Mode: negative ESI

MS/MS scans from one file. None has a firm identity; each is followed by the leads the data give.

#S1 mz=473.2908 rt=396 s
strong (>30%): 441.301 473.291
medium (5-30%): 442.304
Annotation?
The ion is C28H41O6-. A better scan would help confirm this.

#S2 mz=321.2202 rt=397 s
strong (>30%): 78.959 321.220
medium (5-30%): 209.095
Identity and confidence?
Likely formula C16H35O4P ([M-H]-, ion C16H34O4P-). Class: Organic phosphoric acids and derivatives.
Structure candidates for C16H35O4P [M-H]-, most likely first: Bis(2-ethylhexyl) phosphate, CCCCC(CC)COP(=O)(O)OCC(CC)CCCC: 30% | dioctyl hydrogen phosphate, CCCCCCCCOP(=O)(O)OCCCCCCCC: 9% | bis(6-methylheptyl) hydrogen phosphate, CC(C)CCCCCOP(=O)(O)OCCCCCC(C)C: 6% | not listed: 55%

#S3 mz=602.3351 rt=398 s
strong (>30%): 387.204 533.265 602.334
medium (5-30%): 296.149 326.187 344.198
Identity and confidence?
No confident formula. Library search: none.

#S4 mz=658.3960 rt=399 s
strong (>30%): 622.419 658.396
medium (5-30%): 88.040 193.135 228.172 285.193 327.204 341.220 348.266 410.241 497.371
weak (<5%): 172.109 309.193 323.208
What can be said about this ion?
Mass differences fit HCl to 622.419. Likely formula C32H57N5O7 ([M+Cl]-, ion C32H57ClN5O7-). Class: Peptidomimetics.
Structure candidates for C32H57N5O7 [M+Cl]-, most likely first: emericellamide F, CCCCCCCCC(C)C1CC(=O)NCC(=O)NC(C(C)C)C(=O)NC(CC(C)C)C(=O)NC(C)C(=O)NC(C)C(=O)O1: 9% | emericellamide E, CCCCCCCCCC1OC(=O)C(C)NC(=O)C(C)NC(=O)C(CC(C)C)NC(=O)C(C(C)C)NC(=O)CNC(=O)C1C: 8% | not listed: 83%

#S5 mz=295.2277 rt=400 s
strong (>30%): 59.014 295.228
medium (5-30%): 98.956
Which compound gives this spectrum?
Tentative composition C18H31O3-.

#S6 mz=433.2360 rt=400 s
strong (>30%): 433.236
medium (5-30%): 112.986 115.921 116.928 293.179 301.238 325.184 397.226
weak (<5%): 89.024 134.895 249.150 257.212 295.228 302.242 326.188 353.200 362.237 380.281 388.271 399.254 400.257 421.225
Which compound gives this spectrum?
The ion is C21H38O7P-. A better scan would help confirm this.

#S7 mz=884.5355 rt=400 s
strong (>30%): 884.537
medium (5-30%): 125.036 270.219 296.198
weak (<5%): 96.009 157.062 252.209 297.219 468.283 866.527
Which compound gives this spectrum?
Mass differences fit H2O to 866.527. By mass alone: 157.062 C6H9N2O3-, 125.036 C5H5N2O2-, 96.009 C4H2NO2-. No confident formula. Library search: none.

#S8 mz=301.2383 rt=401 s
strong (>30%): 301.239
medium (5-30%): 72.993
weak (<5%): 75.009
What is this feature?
Likely formula C17H34O4 ([M-H]-, ion C17H33O4-). Class: Fatty Acyls.
Structure candidates for C17H34O4 [M-H]-, most likely first: CCCCCCCCCCCCCCC(O)C(O)C(=O)O (in silico): 9% | 2-(1-methoxytetradecan-2-yloxy)acetic acid, CCCCCCCCCCCCC(COC)OCC(=O)O: 4% | not listed: 87%

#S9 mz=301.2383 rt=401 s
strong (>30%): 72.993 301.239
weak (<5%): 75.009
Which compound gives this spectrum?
Likely formula C17H34O4 ([M-H]-, ion C17H33O4-). Class: Fatty Acyls.
Structure candidates for C17H34O4 [M-H]-, most likely first: CCCCCCCCCCCCCCC(O)C(O)C(=O)O (in silico): 9% | 2-(1-methoxytetradecan-2-yloxy)acetic acid, CCCCCCCCCCCCC(COC)OCC(=O)O: 4% | not listed: 87%

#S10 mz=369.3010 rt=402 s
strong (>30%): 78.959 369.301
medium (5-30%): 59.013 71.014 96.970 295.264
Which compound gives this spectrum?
The ion is C22H41O4-.

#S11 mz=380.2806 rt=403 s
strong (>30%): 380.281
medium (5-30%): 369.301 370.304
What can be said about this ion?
The ion is C22H38NO4-. A better scan would help confirm this.

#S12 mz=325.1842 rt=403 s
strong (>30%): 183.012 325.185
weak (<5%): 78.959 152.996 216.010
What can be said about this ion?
[M-H]- of C18H30O3S; a weak lead is Dodecylbenzenesulfonic acid, CCCCCCCCCCCCc1ccc(S(=O)(=O)O)cc1 or something close to it. Class: Benzene and substituted derivatives.
Structure candidates for C18H30O3S [M-H]-, most likely first: Dodecylbenzenesulfonic acid, CCCCCCCCCCCCc1ccc(S(=O)(=O)O)cc1: 41% | 4-dodecan-3-ylbenzenesulfonic acid, CCCCCCCCCC(CC)c1ccc(S(=O)(=O)O)cc1: 16% | 2-dodecylbenzenesulfonic acid, CCCCCCCCCCCCc1ccccc1S(=O)(=O)O: 7% | not listed: 36%

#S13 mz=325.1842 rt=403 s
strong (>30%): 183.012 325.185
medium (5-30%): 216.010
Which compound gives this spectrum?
[M-H]- of C18H30O3S; a weak lead is 4-dodecan-2-ylbenzenesulfonic acid, CCCCCCCCCCC(C)c1ccc(S(=O)(=O)O)cc1 or something close to it. Class: Benzene and substituted derivatives.
Structure candidates for C18H30O3S [M-H]-, most likely first: 4-dodecan-3-ylbenzenesulfonic acid, CCCCCCCCCC(CC)c1ccc(S(=O)(=O)O)cc1: 10% | 4-dodecan-2-ylbenzenesulfonic acid, CCCCCCCCCCC(C)c1ccc(S(=O)(=O)O)cc1: 8% | 4-dodecan-5-ylbenzenesulfonic acid, CCCCCCCC(CCCC)c1ccc(S(=O)(=O)O)cc1: 4% | 4-dodecan-4-ylbenzenesulfonic acid, CCCCCCCCC(CCC)c1ccc(S(=O)(=O)O)cc1: 4% | 4-dodecan-6-ylbenzenesulfonic acid, CCCCCCC(CCCCC)c1ccc(S(=O)(=O)O)cc1: 3% | not listed: 71%

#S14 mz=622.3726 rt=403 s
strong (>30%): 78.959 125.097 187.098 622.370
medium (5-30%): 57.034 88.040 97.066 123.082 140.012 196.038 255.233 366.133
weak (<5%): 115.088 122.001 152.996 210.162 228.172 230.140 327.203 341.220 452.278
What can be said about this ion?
Tentatively the lipid PE 25:1;O2 (C30H58NO10P, [M-H]-).

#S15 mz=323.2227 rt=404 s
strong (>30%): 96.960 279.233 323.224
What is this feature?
Mass differences fit CO2 to 279.233. Likely formula C19H32O4 ([M-H]-, ion C19H31O4-).
Structure candidates for C19H32O4 [M-H]-, most likely first: Protolichesterinic acid, C=C1C(=O)OC(CCCCCCCCCCCCC)C1C(=O)O: 29% | 2-methylidene-3-[(Z)-tetradec-5-enyl]butanedioic acid, C=C(C(=O)O)C(CCCCC=CCCCCCCCC)C(=O)O: 6% | not listed: 65%
